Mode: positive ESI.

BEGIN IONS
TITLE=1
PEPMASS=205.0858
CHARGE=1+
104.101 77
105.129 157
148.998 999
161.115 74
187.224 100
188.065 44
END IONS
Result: Tentative composition C12H13O3+. A better scan would help confirm this. Much of the strong signal is not assigned to this ion. Retention time: 15.0 min.

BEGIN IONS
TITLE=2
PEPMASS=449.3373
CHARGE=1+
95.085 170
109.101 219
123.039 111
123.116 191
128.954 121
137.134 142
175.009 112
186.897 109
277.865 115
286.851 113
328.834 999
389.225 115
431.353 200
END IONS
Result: Tentative composition C26H45N2O4+. A better scan would help confirm this. Retention time: 15.0 min.

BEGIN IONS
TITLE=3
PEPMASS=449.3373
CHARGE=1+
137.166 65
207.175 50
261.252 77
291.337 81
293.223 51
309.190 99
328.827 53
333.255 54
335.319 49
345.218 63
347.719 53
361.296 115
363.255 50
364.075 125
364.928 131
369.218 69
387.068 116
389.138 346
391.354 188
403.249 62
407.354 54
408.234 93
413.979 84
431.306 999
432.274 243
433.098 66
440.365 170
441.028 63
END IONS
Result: Tentative composition C26H45N2O4+. A better scan would help confirm this. Retention time: 15.1 min.

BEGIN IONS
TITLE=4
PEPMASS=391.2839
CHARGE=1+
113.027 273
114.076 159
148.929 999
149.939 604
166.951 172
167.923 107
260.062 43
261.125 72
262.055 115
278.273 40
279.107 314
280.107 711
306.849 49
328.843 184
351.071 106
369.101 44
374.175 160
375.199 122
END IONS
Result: Tentative composition C24H39O4+. A better scan would help confirm this. Much of the strong signal is not assigned to this ion. Retention time: 15.1 min.

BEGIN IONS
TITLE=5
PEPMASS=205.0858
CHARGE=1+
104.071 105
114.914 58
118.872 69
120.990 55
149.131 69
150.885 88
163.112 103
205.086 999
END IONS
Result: Tentative composition C12H13O3+. A better scan would help confirm this. Retention time: 15.2 min.

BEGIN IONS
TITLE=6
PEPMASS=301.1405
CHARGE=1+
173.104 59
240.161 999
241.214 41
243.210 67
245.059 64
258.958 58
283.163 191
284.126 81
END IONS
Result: Tentative composition C16H22NaO4+. Another ion of the same compound would help confirm this. Retention time: 15.2 min.

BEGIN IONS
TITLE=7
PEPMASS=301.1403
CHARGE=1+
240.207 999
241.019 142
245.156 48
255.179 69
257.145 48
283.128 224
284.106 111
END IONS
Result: Ion formula C16H22NaO4+; adduct and structure open. Another ion of the same compound would help confirm this. Retention time: 15.4 min.

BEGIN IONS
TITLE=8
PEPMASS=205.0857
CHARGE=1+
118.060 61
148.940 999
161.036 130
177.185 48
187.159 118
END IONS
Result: Tentative composition C12H13O3+. A better scan would help confirm this. Much of the strong signal is not assigned to this ion. Retention time: 15.5 min.

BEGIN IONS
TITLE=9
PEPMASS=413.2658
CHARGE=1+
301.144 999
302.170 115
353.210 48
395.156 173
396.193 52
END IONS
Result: Tentative composition C24H38NaO4+. Retention time: 15.6 min.

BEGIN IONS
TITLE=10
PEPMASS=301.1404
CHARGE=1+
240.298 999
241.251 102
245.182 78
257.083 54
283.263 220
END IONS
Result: Tentative composition C16H22NaO4+. A better scan would help confirm this. Retention time: 15.7 min.

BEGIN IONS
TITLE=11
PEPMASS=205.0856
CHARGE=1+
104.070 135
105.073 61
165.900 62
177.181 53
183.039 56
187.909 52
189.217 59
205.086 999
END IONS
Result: Tentative composition C12H13O3+. A better scan would help confirm this. Retention time: 15.8 min.

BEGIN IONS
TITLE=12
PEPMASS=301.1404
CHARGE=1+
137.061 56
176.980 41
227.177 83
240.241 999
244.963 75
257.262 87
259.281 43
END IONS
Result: Tentative composition C16H22NaO4+. A better scan would help confirm this. Retention time: 15.8 min.

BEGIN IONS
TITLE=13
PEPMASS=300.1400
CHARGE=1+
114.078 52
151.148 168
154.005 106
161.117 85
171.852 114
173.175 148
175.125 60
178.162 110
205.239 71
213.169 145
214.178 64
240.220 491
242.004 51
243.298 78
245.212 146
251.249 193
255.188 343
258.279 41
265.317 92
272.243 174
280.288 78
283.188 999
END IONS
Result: Not annotated. Retention time: 15.8 min.

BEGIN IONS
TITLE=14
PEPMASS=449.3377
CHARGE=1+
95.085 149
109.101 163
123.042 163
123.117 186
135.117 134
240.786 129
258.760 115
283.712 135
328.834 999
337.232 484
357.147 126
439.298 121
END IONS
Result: By mass alone: 135.117 C10H15+, 123.117 C9H15+, 109.101 C8H13+, 95.085 C7H11+. Retention time: 15.9 min.

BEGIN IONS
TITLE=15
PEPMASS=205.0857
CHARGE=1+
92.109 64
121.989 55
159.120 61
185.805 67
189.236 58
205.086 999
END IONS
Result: Tentative composition C12H13O3+. A better scan would help confirm this. Retention time: 15.9 min.

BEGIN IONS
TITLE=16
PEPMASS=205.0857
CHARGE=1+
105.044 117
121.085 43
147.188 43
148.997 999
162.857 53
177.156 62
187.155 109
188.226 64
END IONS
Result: Tentative composition C12H13O3+. A better scan would help confirm this. Much of the strong signal is not assigned to this ion. Retention time: 15.9 min.

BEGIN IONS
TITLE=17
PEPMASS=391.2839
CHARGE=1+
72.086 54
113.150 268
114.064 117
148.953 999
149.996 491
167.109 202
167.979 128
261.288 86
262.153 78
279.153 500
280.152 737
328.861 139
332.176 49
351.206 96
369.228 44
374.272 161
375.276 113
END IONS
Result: Tentative composition C24H39O4+. A better scan would help confirm this. Much of the strong signal is not assigned to this ion. Retention time: 16.0 min.

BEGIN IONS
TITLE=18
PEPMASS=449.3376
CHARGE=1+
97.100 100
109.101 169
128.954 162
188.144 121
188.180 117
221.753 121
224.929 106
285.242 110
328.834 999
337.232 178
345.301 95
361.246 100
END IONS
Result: By mass alone: 109.101 C8H13+, 97.100 C7H13+. Retention time: 16.0 min.

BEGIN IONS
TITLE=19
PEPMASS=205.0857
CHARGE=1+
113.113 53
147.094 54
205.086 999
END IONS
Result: Tentative composition C12H13O3+. A better scan would help confirm this. Retention time: 16.1 min.

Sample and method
Mass spectrometer: LTQ Velos ETD
Sample: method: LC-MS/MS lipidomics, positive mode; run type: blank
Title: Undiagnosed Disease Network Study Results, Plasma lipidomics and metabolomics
